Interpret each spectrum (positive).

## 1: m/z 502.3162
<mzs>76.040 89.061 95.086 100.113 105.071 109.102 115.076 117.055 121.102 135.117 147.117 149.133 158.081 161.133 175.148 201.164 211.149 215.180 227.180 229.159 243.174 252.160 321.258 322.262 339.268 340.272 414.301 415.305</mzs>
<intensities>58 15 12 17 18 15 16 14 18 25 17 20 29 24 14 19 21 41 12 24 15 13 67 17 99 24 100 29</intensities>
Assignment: Ion formula probably C29H44NO6+. This ion alone may not settle the call. RT 12.5 min.
Fragment ions: 414.301 = C26H40NO3+ loss of C3H4O3 | 339.268 = C24H35O+ | 321.258 = C24H33+ | 252.160 = C14H22NO3+ | 243.174 = C17H23O+ | 229.159 = C16H21O+ | 227.180 = C17H23+ | 215.180 = C16H23+ | 211.149 = C16H19+ | 201.164 = C15H21+ | 175.148 = C13H19+ | 161.133 = C12H17+ | 158.081 = C7H12NO3+ | 149.133 = C11H17+ | 147.117 = C11H15+ | 135.117 = C10H15+ | 121.102 = C9H13+ | 117.055 = C5H9O3+ | 115.076 = C6H11O2+ | 109.102 = C8H13+ | 105.071 = C8H9+ | 100.113 = C6H14N+ | 95.086 = C7H11+ | 76.040 = C2H6NO2+

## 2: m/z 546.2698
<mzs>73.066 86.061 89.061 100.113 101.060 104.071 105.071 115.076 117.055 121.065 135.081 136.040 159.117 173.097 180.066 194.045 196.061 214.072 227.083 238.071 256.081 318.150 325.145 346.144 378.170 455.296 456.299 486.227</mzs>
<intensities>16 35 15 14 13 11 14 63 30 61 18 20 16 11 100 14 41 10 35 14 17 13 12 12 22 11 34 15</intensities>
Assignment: C29H40NO9+; most likely C29H39NO9 as [M+H]+. No structure assigned. RT 12.3 min.
Fragment ions: 486.227 = C27H34O8+• | 378.170 = C20H26O7+• | 325.145 = C20H21O4+ | 238.071 = C11H12NO5+ | 214.072 = C9H12NO5+ | 196.061 = C9H10NO4+ | 194.045 = C9H8NO4+ | 180.066 = C9H10NO3+ | 173.097 = C12H13O+ | 159.117 = C12H15+ | 136.040 = C7H6NO2+ | 135.081 = C9H11O+ | 121.065 = C8H9O+ | 117.055 = C5H9O3+ | 115.076 = C6H11O2+ | 105.071 = C8H9+ | 104.071 = C4H10NO2+ | 101.060 = C5H9O2+ | 100.113 = C6H14N+ | 89.061 = C4H9O2+ | 86.061 = C4H8NO+ | 73.066 = C4H9O+

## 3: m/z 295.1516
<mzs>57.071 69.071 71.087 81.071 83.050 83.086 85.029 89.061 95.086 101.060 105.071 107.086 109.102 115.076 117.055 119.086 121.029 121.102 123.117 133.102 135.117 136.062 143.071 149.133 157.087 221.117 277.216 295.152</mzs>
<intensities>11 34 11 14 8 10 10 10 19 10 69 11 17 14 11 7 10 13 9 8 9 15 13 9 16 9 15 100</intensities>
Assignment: C14H24NaO5+; most likely C14H24O5 as [M+Na]+. No structure assigned. This ion alone may not settle the call. RT 12.6 min.
Fragment ions: 295.152 = precursor | 221.117 = C13H17O3+ loss of CH7NaO2 | 157.087 = C8H13O3+ | 149.133 = C11H17+ | 135.117 = C10H15+ | 133.102 = C10H13+ | 123.117 = C9H15+ | 121.102 = C9H13+ | 121.029 = C7H5O2+ | 119.086 = C9H11+ | 117.055 = C5H9O3+ | 115.076 = C6H11O2+ | 109.102 = C8H13+ | 107.086 = C8H11+ | 105.071 = C8H9+ | 101.060 = C5H9O2+ | 95.086 = C7H11+ | 89.061 = C4H9O2+ | 85.029 = C4H5O2+ | 83.086 = C6H11+ | 83.050 = C5H7O+ | 81.071 = C6H9+ | 71.087 = C5H11+ | 69.071 = C5H9+

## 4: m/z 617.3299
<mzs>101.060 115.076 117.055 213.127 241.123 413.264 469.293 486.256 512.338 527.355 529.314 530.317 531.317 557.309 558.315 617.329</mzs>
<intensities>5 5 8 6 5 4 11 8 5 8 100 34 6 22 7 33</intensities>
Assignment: Fragments with one fitting formula: 117.055 C5H9O3+, 115.076 C6H11O2+, 101.060 C5H9O2+. RT 12.5 min.

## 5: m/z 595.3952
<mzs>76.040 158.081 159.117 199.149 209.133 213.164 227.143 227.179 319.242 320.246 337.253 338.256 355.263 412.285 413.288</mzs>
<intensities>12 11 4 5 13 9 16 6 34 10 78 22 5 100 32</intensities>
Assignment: Ion formula probably C32H55N2O8+. RT 12.5 min.
Fragment ions: 412.285 = C23H40O6+• | 355.263 = C24H35O2+ | 319.242 = C24H31+ | 227.143 = C16H19O+ | 213.164 = C16H21+ | 209.133 = C16H17+ | 199.149 = C15H19+ | 159.117 = C12H15+ | 158.081 = C7H12NO3+ | 76.040 = C2H6NO2+

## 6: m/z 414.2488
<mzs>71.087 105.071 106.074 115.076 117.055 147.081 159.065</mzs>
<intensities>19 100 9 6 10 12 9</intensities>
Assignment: Ion formula probably C21H36NO7+. This ion alone may not settle the call. RT 12.6 min.
Fragment ions: 159.065 = C7H11O4+ | 147.081 = C10H11O+ | 117.055 = C5H9O3+ | 115.076 = C6H11O2+ | 105.071 = C8H9+ | 71.087 = C5H11+

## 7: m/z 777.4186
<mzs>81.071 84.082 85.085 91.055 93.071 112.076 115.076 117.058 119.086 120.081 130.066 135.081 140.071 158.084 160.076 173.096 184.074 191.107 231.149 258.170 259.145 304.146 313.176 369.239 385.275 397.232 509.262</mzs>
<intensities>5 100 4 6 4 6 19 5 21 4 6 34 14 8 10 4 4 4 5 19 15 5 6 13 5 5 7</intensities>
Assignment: Fragments with one fitting formula: 140.071 C7H10NO2+, 135.081 C9H11O+, 130.066 C9H8N+, 119.086 C9H11+, 115.076 C6H11O2+, 112.076 C6H10NO+, 91.055 C7H7+, 84.082 C5H10N+. Often a marker: 84.082 (lysine or pipecolate immonium); isomers are possible. RT 12.6 min.

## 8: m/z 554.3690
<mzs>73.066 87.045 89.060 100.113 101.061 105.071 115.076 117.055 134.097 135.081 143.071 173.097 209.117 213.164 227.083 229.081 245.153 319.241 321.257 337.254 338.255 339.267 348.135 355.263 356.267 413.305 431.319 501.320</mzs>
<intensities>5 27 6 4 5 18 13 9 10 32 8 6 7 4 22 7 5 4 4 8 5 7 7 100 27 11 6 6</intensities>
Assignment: Ion formula probably C30H52NO8+. This scan alone may not settle the call. RT 12.6 min.

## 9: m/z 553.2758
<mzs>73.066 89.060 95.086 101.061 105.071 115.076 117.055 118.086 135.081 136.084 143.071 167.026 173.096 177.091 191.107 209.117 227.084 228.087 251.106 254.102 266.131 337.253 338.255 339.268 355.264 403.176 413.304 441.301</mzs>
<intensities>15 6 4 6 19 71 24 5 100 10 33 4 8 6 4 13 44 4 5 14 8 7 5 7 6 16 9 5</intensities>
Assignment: Fragments with one fitting formula: 135.081 C9H11O+, 118.086 C5H12NO2+, 117.055 C5H9O3+, 115.076 C6H11O2+, 105.071 C8H9+, 101.061 C5H9O2+, 89.060 C4H9O2+. RT 12.5 min.

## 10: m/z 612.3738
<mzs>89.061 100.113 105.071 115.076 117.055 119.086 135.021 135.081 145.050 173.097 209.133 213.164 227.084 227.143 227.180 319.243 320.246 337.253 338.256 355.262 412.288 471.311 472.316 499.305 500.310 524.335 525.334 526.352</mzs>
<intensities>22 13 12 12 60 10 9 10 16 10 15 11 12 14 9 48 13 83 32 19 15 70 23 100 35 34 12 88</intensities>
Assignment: Fragments with one fitting formula: 135.081 C9H11O+, 119.086 C9H11+, 117.055 C5H9O3+, 115.076 C6H11O2+, 105.071 C8H9+, 100.113 C6H14N+, 89.061 C4H9O2+. Often a marker: 89.061 (polyethylene glycol unit); isomers are possible. RT 12.3 min.

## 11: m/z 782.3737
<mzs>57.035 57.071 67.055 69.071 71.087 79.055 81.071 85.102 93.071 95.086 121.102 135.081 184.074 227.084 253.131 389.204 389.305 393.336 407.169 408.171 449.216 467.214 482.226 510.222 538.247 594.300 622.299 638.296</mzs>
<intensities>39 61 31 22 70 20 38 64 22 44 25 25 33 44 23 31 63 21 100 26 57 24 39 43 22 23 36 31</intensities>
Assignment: Fragments with one fitting formula: 135.081 C9H11O+, 121.102 C9H13+, 95.086 C7H11+, 93.071 C7H9+, 85.102 C6H13+, 81.071 C6H9+, 79.055 C6H7+, 67.055 C5H7+. RT 12.6 min.

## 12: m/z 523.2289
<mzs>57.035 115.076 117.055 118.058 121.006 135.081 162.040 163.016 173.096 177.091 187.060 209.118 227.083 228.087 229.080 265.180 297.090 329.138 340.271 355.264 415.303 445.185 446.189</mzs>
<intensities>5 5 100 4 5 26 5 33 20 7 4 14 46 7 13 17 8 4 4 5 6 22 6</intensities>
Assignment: Losses from the precursor: C6H6 to 445.185. Fragments with one fitting formula: 135.081 C9H11O+, 117.055 C5H9O3+. RT 12.5 min.

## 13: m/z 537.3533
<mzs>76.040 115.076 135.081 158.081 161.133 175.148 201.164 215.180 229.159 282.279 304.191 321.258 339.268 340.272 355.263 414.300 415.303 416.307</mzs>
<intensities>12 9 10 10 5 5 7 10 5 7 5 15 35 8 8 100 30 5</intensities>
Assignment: Likely CC(CCC(=O)NCC(=O)O)C1CCC2C3C(O)CC4CC(NC(CO)C(=O)O)CCC4(C)C3CCC12C or a close isomer (C29H48N2O7, [M+H]+). RT 12.3 min.
Fragment ions: 414.300 = C26H40NO3+ | 355.263 = C24H35O2+ | 339.268 = C24H35O+ | 304.191 = C18H26NO3+ | 282.279 = C18H36NO+ | 229.159 = C16H21O+ | 215.180 = C16H23+ | 201.164 = C15H21+ | 175.148 = C13H19+ | 161.133 = C12H17+ | 158.081 = C7H12NO3+ | 135.081 = C9H11O+ | 115.076 = C6H11O2+ | 76.040 = C2H6NO2+

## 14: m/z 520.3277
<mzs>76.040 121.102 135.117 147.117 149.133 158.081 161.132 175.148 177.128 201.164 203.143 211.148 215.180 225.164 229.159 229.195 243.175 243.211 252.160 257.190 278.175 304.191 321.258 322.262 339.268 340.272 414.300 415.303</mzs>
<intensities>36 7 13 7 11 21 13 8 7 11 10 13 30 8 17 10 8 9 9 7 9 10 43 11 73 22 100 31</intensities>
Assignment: C29H46NO7+; most likely C29H45NO7 as [M+H]+. No structure assigned. RT 12.3 min.
Fragment ions: 414.300 = C26H40NO3+ | 339.268 = C24H35O+ | 321.258 = C24H33+ | 304.191 = C18H26NO3+ | 278.175 = C16H24NO3+ | 257.190 = C18H25O+ | 252.160 = C14H22NO3+ | 243.211 = C18H27+ | 243.175 = C17H23O+ | 229.195 = C17H25+ | 229.159 = C16H21O+ | 225.164 = C17H21+ | 215.180 = C16H23+ | 211.148 = C16H19+ | 203.143 = C14H19O+ | 201.164 = C15H21+ | 177.128 = C12H17O+ | 175.148 = C13H19+ | 161.132 = C12H17+ | 158.081 = C7H12NO3+ | 149.133 = C11H17+ | 147.117 = C11H15+ | 135.117 = C10H15+ | 121.102 = C9H13+ | 76.040 = C2H6NO2+
Chance of each structure for C29H45NO7 [M+H]+: CC(=O)C(=O)OC1CCC2(C)C(CCC3C2CC(O)C2(C)C(C(C)CCC(=O)NCC(=O)O)CCC32)C1 (in silico), p=0.10 | other, p=0.90

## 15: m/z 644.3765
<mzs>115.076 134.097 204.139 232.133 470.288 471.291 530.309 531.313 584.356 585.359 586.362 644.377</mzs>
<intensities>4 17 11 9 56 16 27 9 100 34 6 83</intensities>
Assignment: Ion formula probably C34H55NNaO9+. RT 12.5 min.
Fragment ions: 644.377 = precursor | 584.356 = C32H51NNaO7+ loss of C2H4O2 | 530.309 = C28H45NNaO7+ | 470.288 = C26H41NNaO5+ | 232.133 = C14H18NO2+ | 204.139 = C13H18NO+ | 134.097 = C9H12N+ | 115.076 = C6H11O2+

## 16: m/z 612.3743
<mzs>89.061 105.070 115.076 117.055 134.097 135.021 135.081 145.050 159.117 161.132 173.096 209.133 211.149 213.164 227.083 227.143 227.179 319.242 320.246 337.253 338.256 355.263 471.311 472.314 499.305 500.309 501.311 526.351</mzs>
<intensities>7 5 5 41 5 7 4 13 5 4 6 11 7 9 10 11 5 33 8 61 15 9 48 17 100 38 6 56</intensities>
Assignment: Fragments with one fitting formula: 134.097 C9H12N+, 117.055 C5H9O3+, 115.076 C6H11O2+, 89.061 C4H9O2+. RT 12.5 min.

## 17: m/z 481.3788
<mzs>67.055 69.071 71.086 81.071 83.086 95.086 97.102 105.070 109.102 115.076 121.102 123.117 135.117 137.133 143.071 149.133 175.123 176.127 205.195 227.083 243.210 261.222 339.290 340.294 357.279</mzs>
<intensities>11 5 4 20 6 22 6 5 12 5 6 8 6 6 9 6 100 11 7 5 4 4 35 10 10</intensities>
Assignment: Fragments with one fitting formula: 149.133 C11H17+, 137.133 C10H17+, 135.117 C10H15+, 123.117 C9H15+, 121.102 C9H13+, 115.076 C6H11O2+, 109.102 C8H13+, 105.070 C8H9+, 97.102 C7H13+, 95.086 C7H11+, 83.086 C6H11+, 81.071 C6H9+. RT 12.5 min.

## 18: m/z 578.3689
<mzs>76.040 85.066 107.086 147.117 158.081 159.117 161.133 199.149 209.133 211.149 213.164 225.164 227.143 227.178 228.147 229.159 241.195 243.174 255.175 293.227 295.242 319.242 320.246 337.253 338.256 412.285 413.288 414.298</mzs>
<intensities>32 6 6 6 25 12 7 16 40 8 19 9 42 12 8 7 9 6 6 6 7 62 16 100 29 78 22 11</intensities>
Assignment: C32H52NO8+; most likely C32H51NO8 as [M+H]+. No structure assigned. RT 12.6 min.
Fragment ions: 412.285 = C26H38NO3+ | 337.253 = C24H33O+ | 295.242 = C22H31+ | 293.227 = C22H29+ | 255.175 = C18H23O+ | 243.174 = C17H23O+ | 241.195 = C18H25+ | 229.159 = C16H21O+ | 227.143 = C16H19O+ | 225.164 = C17H21+ | 213.164 = C16H21+ | 211.149 = C16H19+ | 209.133 = C16H17+ | 199.149 = C15H19+ | 161.133 = C12H17+ | 159.117 = C12H15+ | 158.081 = C7H12NO3+ | 147.117 = C11H15+ | 107.086 = C8H11+ | 85.066 = C5H9O+ | 76.040 = C2H6NO2+

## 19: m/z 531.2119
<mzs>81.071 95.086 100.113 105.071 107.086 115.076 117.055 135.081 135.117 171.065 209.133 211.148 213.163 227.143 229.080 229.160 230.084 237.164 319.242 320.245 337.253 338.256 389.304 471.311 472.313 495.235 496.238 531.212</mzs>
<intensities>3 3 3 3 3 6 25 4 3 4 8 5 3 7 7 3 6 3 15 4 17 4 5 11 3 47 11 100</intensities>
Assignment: C27H37ClNaO7+; most likely C27H37ClO7 as [M+Na]+. No structure assigned. This ion alone may not settle the call. RT 12.3 min.
Fragment ions: 531.212 = precursor | 495.235 = C27H36NaO7+ loss of HCl | 337.253 = C24H33O+ | 319.242 = C24H31+ | 237.164 = C18H21+ | 229.160 = C16H21O+ | 227.143 = C16H19O+ | 213.163 = C16H21+ | 211.148 = C16H19+ | 209.133 = C16H17+ | 171.065 = C8H11O4+ | 135.117 = C10H15+ | 135.081 = C9H11O+ | 117.055 = C5H9O3+ | 115.076 = C6H11O2+ | 107.086 = C8H11+ | 105.071 = C8H9+ | 95.086 = C7H11+ | 81.071 = C6H9+

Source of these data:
Organism or sample type: Fusarium fujikuroi
Mass spectrometer: Q Exactive
Treatment: unconditioned medium control
Material: culture extract
Medium: high-nitrogen ICI medium (60 mM NH4NO3)
Project: Fusarium
Repository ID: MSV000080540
